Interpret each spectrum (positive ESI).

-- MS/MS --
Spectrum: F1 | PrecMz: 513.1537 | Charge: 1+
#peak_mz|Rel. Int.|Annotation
129.070|26|C10H9+
146.060|49|C9H8NO+
157.101|18|C12H13+
173.071|35|C10H9N2O+
236.998|34|
238.995|69|
268.000|16|C11H7ClNO5+
277.064|100|
311.052|11|C15H9N3O5+•
495.141|27|C25H24ClN4O5+ loss of H2O
Interpretation: Ion formula probably C25H26ClN4O6+. Estimated probability 0.58. Observed at 3.3 min.

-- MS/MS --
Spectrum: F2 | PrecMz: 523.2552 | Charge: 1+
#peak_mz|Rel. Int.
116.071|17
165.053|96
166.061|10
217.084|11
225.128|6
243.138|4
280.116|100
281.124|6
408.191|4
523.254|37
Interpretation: Low-mass fragments fit 116.071 C5H10NO2+. Ranked ion formulas (unconfirmed): C28H35N4O6+ (90% of fragment height). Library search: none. Observed at 3.3 min.

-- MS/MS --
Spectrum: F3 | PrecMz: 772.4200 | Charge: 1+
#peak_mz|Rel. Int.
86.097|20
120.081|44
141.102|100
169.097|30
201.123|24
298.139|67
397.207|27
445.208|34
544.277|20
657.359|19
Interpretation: Low-mass fragments fit 141.102 C7H13N2O+, 120.081 C8H10N+, 86.097 C5H12N+. No formula scored well. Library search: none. Observed at 3.4 min.

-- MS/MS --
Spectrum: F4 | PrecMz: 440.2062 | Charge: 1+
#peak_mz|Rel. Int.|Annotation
143.086|47|C11H11+
155.086|18|C12H11+
161.060|25|C10H9O2+
169.101|19|C13H13+
178.086|77|C10H12NO2+
183.117|30|C14H15+
207.117|30|C16H15+
224.092|100|C11H14NO4+
225.127|58|C16H17O+
243.138|21|C16H19O2+
Interpretation: Ion formula probably C25H30NO6+. Estimated probability 0.84. Observed at 3.4 min.

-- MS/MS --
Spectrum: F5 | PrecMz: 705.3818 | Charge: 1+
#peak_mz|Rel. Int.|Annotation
86.097|40|C5H12N+
116.071|20|C5H10NO2+
120.081|29|C8H10N+
170.118|21|C9H16NO2+
207.113|36|C11H15N2O2+
215.139|100|C10H19N2O3+
235.108|21|C12H15N2O3+
243.134|28|C11H19N2O4+
312.155|32|C14H22N3O5+
330.165|20|C14H24N3O6+
Interpretation: Ion formula probably C34H53N6O10+. Estimated probability 0.58. Observed at 3.3 min.

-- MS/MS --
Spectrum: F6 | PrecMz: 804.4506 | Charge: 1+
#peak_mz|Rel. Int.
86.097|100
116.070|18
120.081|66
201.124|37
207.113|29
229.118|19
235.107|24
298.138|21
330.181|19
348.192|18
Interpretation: Low-mass fragments fit 120.081 C8H10N+, 116.070 C5H10NO2+, 86.097 C5H12N+. No formula scored well. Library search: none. Observed at 3.3 min.

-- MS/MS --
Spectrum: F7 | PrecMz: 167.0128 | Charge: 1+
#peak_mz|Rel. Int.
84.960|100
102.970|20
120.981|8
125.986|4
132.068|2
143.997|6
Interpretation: Reads as inorganic or metal-containing ion. Estimated probability 0.80. Observed at 3.3 min.

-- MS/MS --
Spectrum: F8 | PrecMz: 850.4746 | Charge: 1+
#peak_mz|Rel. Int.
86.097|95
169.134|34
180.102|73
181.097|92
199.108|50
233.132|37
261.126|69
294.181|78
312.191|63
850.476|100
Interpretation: Low-mass fragments fit 169.134 C9H17N2O+, 86.097 C5H12N+. No formula scored well. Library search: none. Observed at 3.4 min.

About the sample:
Organism or sample type: Pseudomonas
Acquired on: Q Exactive
Fraction: 1
Project: Fractions Pseudomonas
